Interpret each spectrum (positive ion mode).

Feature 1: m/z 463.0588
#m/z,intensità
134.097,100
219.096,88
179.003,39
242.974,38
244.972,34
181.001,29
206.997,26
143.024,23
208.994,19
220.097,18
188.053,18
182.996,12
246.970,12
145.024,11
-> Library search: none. Ranked ion formulas (unconfirmed): C15H19N4O9S2+, score 0.25. By mass alone: 134.097 C9H12N+. Retention 6.3 min.

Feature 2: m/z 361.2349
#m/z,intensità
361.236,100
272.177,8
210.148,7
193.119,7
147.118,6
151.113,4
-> Tentative composition C22H33O4+. This scan alone may not settle the call. Retention 5.6 min.

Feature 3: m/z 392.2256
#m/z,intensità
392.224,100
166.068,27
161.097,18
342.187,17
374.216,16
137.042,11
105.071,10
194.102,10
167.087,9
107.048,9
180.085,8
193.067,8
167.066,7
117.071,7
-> Tentative composition C22H34NO3S+. (p = 0.70). Retention 3.7 min.
Peak assignments: 392.224 = C22H34NO3S+ (precursor); 374.216 = C22H32NO2S+ loss of H2O; 342.187 = C21H28NOS+ loss of CH6O2; 193.067 = C11H13OS+; 180.085 = C10H14NS+; 166.068 = C9H12NS+; 161.097 = C11H13O+; 137.042 = C8H9S+; 105.071 = C8H9+

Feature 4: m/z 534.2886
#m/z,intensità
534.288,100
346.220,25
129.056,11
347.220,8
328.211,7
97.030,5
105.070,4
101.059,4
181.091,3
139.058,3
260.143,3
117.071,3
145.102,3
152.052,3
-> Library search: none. No confident formula. By mass alone: 145.102 C11H13+, 129.056 C6H9O3+, 105.070 C8H9+. Retention 4.0 min.

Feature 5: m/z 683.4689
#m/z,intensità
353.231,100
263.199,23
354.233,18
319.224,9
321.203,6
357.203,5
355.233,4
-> Tentative composition C36H68NaO10+. (p = 0.89). Retention 5.6 min.
Peak assignments: 321.203 = C17H30NaO4+; 319.224 = C18H32NaO3+

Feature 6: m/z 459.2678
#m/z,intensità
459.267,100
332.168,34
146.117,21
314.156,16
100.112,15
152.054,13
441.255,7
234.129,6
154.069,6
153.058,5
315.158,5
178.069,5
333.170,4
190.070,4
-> Tentative composition C26H39N2O3S+. (p = 0.77). Retention 4.0 min.
Peak assignments: 459.267 = C26H39N2O3S+ (precursor); 441.255 = C26H37N2O2S+ loss of H2O; 332.168 = C19H26NO2S+; 314.156 = C19H24NOS+; 234.129 = C17H16N+; 178.069 = C10H12NS+; 154.069 = C8H12NS+; 152.054 = C8H10NS+; 146.117 = C7H16NO2+; 100.112 = C6H14N+

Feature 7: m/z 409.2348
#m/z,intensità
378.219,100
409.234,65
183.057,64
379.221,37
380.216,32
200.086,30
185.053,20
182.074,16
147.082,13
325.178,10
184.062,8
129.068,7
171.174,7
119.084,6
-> Ion formula C24H34NaO4+; adduct and structure open. This ion alone may not settle the call. Retention 5.9 min.

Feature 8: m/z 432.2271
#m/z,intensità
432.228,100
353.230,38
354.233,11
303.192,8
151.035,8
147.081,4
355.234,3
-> Ion C23H36ClNNaO3+, likely [M+Na]+ of C23H36ClNO3; structure open. This ion alone may not settle the call. (p = 0.74). Retention 5.9 min.
Peak assignments: 432.228 = C23H36ClNNaO3+ (precursor); 353.230 = C21H32NNaO2+•; 303.192 = C17H28NaO3+; 147.081 = C10H11O+

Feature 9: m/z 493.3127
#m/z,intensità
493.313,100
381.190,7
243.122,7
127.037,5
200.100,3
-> [M+Na]+ of C26H46O7; best candidate, uncertain: CC(C)(C)CC(C)(C)c1ccc(OCCOCCOCCOCCOCCOCCO)cc1. This scan alone may not settle the call. (p = 0.63). Retention 5.5 min.
Chance of each structure for C26H46O7 [M+Na]+: CC(C)(C)CC(C)(C)c1ccc(OCCOCCOCCOCCOCCOCCO)cc1: 0.63; not listed: 0.37
Peak assignments: 493.313 = C26H46NaO7+ (precursor); 381.190 = C18H30NaO7+; 243.122 = C12H19O5+; 127.037 = C4H8NaO3+

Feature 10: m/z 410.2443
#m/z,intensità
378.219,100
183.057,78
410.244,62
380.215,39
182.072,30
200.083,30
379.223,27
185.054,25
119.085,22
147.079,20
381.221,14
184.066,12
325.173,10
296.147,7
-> Ion C23H37ClNO3+, likely [M+H]+ of C23H36ClNO3; structure open. (p = 0.79). Retention 5.9 min.
Chance of each structure for C23H36ClNO3 [M+H]+: Malyngamide Y, CCCCCC(CC=CCCC(=O)NCC(=CCl)C1=CCCC(C)C1=O)OC: 0.39; CCCCCC(CC=CCCC(=O)NCCC(=CCl)C1=CCCCC1=O)OC (in silico): 0.03; not listed: 0.58
Peak assignments: 410.244 = C23H37ClNO3+ (precursor); 378.219 = C22H33ClNO2+ loss of CH4O; 325.173 = C22H26Cl+ loss of CH11NO3; 200.083 = C10H15ClNO+; 183.057 = C10H12ClO+; 182.072 = C10H13ClN+; 147.079 = C10H11O+; 119.085 = C9H11+

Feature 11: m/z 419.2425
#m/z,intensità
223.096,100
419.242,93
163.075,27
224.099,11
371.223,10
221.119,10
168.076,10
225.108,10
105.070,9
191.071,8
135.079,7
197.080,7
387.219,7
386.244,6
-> Tentative composition C24H35O6+. This scan alone may not settle the call. (p = 0.56). Retention 4.1 min.
Chance of each structure for C24H34O6 [M+H]+: Mexrenoic acid, COC(=O)C1CC2=CC(=O)CCC2(C)C2CCC3(C)C(CCC3(O)CCC(=O)O)C12: 0.26; COc1cc(CC(C)C(C)Cc2cc(OC)c(OC)c(OC)c2)cc(OC)c1OC: 0.07; not listed: 0.67
Peak assignments: 419.242 = C24H35O6+ (precursor); 371.223 = C23H31O4+ loss of CH4O2; 223.096 = C12H15O4+; 197.080 = C10H13O4+; 191.071 = C11H11O3+; 163.075 = C10H11O2+; 135.079 = C9H11O+; 105.070 = C8H9+

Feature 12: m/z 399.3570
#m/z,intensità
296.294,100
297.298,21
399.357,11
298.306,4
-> [M+H]+ of C23H46N2O3; probably pendecamaine, CCCCCCCCCCCCCCCC(=O)NCCC[N+](C)(C)CC(=O)[O-] or a near isomer. (p = 0.80). Retention 5.0 min.
Chance of each structure for C23H46N2O3 [M+H]+: pendecamaine, CCCCCCCCCCCCCCCC(=O)NCCC[N+](C)(C)CC(=O)[O-]: 0.80; not listed: 0.20
Peak assignments: 399.357 = C23H47N2O3+ (precursor); 296.294 = C19H38NO+

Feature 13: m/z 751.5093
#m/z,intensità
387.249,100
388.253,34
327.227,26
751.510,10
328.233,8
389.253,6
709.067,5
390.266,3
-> Tentative composition C44H72NaO8+. (p = 0.85). Retention 5.1 min.
Peak assignments: 751.510 = C44H72NaO8+ (precursor); 387.249 = C22H36NaO4+; 327.227 = C20H32NaO2+

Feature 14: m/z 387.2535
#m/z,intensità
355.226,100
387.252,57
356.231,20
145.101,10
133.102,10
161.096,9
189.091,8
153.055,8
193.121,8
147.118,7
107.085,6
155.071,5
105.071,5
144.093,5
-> Ion C24H35O4+, likely [M+H]+ of C24H34O4; structure open. (p = 0.76). Retention 5.9 min.
Peak assignments: 387.252 = C24H35O4+ (precursor); 355.226 = C23H31O3+ loss of CH4O; 193.121 = C12H17O2+; 189.091 = C12H13O2+; 161.096 = C11H13O+; 155.071 = C8H11O3+; 153.055 = C8H9O3+; 147.118 = C11H15+; 145.101 = C11H13+; 107.085 = C8H11+; 105.071 = C8H9+

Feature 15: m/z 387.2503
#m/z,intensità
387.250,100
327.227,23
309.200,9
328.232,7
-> Tentative composition C22H36NaO4+. This scan alone may not settle the call. Retention 5.1 min.

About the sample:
Species: Cyanobacteria
MS platform: maXis
Data set: Cyanobacteria Plate 32 33 34
Keywords: cyanobacterial extracts
MassIVE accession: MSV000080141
